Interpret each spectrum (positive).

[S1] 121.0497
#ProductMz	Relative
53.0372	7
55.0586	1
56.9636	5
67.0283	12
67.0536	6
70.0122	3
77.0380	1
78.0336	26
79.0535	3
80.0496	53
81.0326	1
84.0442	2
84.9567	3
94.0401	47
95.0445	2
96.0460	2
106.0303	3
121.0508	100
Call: The ion is C5H5N4+. Retention time: 3.4 min.

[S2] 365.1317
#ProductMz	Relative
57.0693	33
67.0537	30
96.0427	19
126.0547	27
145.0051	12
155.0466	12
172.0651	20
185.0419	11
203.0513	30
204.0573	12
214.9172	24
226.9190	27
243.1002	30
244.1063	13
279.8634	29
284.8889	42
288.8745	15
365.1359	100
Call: Fragments with one fitting formula: 67.0537 C5H7+, 57.0693 C4H9+. Formula: undetermined. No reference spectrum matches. Retention time: 3.4 min.

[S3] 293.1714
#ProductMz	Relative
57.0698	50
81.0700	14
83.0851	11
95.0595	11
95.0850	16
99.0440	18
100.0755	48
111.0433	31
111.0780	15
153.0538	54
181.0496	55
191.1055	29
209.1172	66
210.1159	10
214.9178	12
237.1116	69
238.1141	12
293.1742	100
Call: Mass differences fit C4H8 to 237.1116. Fragments with one fitting formula: 95.0850 C7H11+, 83.0851 C6H11+, 81.0700 C6H9+, 57.0698 C4H9+. Formula: undetermined. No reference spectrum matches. Retention time: 3.5 min.

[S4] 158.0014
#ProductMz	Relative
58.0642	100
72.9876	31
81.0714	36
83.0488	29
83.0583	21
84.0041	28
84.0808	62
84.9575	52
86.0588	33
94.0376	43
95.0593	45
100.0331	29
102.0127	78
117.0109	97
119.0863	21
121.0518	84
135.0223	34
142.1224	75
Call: Formula: undetermined. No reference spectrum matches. Retention time: 3.5 min.

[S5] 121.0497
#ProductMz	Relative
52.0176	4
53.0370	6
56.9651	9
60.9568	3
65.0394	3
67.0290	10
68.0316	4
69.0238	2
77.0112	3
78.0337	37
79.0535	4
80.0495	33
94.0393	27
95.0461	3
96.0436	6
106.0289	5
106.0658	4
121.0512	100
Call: The ion is C5H5N4+. Retention time: 3.5 min.

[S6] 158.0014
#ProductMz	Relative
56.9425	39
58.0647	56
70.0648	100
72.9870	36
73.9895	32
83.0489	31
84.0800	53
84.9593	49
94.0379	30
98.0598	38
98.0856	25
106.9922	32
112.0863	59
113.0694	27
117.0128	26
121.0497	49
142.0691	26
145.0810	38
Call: Formula: undetermined. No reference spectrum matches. Retention time: 3.5 min.

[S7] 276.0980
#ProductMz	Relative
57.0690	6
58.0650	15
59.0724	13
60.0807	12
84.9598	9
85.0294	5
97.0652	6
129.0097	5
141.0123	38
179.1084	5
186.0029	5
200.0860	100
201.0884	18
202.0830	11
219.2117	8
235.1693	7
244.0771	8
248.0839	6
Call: Fragments with one fitting formula: 97.0652 C6H9O+, 60.0807 C3H10N+, 58.0650 C3H8N+. Formula: undetermined. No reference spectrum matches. Retention time: 3.5 min.

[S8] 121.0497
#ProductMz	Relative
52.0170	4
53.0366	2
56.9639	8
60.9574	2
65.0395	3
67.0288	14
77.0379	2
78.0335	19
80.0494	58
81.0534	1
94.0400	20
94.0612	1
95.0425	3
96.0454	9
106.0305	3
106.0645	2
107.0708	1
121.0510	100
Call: The ion is C5H5N4+. Retention time: 3.6 min.

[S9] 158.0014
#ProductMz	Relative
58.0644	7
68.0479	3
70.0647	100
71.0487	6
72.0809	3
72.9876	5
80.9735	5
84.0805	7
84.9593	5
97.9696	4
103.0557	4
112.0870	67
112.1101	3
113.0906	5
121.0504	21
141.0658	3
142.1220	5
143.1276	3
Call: Formula: undetermined. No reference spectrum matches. Retention time: 3.6 min.

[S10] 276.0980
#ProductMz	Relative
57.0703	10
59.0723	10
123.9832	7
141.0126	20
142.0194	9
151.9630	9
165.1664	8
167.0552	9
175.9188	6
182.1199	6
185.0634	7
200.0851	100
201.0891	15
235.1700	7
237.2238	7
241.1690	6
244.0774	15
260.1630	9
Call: Fragments with one fitting formula: 57.0703 C4H9+. Formula: undetermined. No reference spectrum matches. Retention time: 3.6 min.

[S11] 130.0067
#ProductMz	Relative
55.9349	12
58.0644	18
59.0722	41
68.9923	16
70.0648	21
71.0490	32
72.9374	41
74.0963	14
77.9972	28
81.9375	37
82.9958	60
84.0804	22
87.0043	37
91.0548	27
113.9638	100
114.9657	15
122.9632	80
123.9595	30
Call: Reads as iron adduct ion (FeC4H10O+). Confidence 0.97. Retention time: 3.6 min.

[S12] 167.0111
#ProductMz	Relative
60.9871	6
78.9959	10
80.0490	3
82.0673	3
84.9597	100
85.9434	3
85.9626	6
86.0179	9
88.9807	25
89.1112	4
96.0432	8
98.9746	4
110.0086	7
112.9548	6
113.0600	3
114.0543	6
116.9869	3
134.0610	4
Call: Likely inorganic or metal-containing ion. Confidence 0.80. Retention time: 3.6 min.

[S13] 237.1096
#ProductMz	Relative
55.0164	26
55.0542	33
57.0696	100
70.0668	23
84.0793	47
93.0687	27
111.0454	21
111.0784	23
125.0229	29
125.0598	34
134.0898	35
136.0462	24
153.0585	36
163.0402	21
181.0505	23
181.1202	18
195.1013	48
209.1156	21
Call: Mass differences fit C2H2O to 195.1013. Fragments with one fitting formula: 125.0598 C7H9O2+, 57.0696 C4H9+, 55.0542 C4H7+. Formula: undetermined. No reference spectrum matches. Retention time: 3.6 min.

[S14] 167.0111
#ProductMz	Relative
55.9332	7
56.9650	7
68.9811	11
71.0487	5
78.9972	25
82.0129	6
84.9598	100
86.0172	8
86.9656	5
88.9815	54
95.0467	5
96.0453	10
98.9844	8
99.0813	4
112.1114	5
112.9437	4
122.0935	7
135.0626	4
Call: Likely inorganic or metal-containing ion. Confidence 0.80. Retention time: 3.6 min.

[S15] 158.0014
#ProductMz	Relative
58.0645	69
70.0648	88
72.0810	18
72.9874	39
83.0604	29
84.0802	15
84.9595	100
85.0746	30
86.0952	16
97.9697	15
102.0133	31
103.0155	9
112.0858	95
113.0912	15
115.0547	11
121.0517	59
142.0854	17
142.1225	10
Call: Formula: undetermined. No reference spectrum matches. Retention time: 3.7 min.

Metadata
Species: Streptomyces sp.
Medium: GYM
Strain: CBMAI 2043
Material: mycelium
Title: Endophytic Streptomyces sp. CBMAI 2043
Keywords: Streptomyces, endophytic, Citrus
